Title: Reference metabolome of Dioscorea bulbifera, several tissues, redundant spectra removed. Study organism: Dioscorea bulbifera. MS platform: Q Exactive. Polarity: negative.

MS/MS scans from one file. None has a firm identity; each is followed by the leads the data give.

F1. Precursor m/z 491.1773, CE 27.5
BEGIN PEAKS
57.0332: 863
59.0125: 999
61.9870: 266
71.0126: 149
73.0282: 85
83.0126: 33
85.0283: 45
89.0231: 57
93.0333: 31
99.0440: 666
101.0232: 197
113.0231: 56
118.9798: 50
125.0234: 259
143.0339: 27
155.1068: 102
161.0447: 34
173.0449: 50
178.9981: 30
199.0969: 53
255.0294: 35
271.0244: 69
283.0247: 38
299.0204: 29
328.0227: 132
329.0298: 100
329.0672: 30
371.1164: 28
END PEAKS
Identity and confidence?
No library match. Candidate ion formulas, none certain: C22H27N4O9- (score 0.14, explains 91%).

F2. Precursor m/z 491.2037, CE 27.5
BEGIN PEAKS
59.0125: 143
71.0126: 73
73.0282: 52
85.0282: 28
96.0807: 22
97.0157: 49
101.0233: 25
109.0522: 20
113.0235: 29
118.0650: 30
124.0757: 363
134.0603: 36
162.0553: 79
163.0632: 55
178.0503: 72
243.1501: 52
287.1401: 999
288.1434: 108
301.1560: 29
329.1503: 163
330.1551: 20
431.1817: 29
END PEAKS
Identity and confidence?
Best ion formula, uncertain: C25H27N6O5-. Estimated probability 0.61.
Assigned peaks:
162.0553: C9H8NO2-
163.0632: C7H7N4O-
178.0503: C9H8NO3-
243.1501: C15H19N2O-
287.1401: C16H19N2O3-
329.1503: C18H21N2O4- loss of C7H6N4O

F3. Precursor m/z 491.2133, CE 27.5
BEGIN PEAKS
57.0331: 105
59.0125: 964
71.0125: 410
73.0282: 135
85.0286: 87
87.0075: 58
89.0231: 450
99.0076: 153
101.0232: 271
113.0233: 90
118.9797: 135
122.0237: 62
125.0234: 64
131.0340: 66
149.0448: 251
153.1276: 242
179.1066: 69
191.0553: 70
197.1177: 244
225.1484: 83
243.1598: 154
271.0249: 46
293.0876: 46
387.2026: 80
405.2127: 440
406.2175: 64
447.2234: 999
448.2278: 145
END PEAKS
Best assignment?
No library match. No formula scored well. Losses from the precursor: CO2 to 447.2234, C3H2O3 to 405.2127.

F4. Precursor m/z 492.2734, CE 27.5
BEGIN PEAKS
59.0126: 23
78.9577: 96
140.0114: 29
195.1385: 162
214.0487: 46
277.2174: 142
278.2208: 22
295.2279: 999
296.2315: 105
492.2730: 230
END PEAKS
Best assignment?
A weak lead: LPE 18:2;O, C23H44NO8P, [M-H]-. Estimated probability 0.91.
Assigned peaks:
195.1385: C12H19O2-
214.0487: C5H13NO6P-
277.2174: C18H29O2-
295.2279: C18H31O3- loss of C5H12NO5P
492.2730: precursor

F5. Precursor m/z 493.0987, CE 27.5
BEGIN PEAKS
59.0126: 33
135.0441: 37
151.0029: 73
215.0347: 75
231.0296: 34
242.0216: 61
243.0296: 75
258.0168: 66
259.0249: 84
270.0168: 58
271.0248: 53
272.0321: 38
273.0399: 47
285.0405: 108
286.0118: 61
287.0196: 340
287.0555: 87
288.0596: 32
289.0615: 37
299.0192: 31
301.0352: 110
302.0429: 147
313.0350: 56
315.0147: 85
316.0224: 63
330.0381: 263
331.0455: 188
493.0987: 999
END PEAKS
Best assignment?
Tentatively COc1cc(-c2oc3cc(O)c(O)c(O)c3c(=O)c2OC2OC(CO)C(O)C(O)C2O)ccc1O or a related isomer (C22H22O13, [M-H]-). Likely class: Flavonoids. Estimated probability 0.52.
Assigned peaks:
215.0347: C12H7O4-
231.0296: C12H7O5-
243.0296: C13H7O5-
259.0249: C13H7O6-
272.0321: C14H8O6-•
273.0399: C14H9O6-
285.0405: C15H9O6-
287.0555: C15H11O6-
301.0352: C15H9O7- loss of C7H12O6
302.0429: C15H10O7-•
313.0350: C16H9O7- loss of C6H12O6
316.0224: C15H8O8-•
330.0381: C16H10O8-•
331.0455: C16H11O8- loss of C6H10O5
493.0987: precursor

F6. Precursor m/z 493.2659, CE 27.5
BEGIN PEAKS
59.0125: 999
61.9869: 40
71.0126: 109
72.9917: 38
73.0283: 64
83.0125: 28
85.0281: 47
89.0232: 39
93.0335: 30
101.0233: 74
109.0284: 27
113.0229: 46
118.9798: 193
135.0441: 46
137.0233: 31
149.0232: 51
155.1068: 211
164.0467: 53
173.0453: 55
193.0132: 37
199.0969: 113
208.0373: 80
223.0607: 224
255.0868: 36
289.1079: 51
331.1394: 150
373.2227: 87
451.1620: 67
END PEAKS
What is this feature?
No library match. Candidate ion formulas, none certain: C24H37N4O7- (score 0.09, explains 86%).

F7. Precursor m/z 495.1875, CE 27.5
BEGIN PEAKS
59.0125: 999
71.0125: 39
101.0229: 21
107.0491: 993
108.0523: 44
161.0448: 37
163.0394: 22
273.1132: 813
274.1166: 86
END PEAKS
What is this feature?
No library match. Candidate ion formulas, none certain: C25H27N4O7- (score 0.16, explains 89%).

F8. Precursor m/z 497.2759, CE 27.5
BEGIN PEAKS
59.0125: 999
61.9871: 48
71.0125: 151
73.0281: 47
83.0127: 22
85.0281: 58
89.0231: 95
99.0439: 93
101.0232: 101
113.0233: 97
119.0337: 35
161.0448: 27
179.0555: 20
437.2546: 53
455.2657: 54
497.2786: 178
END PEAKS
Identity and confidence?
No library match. Candidate ion formulas, none certain: C27H37N4O5- (score 0.13, explains 85%).
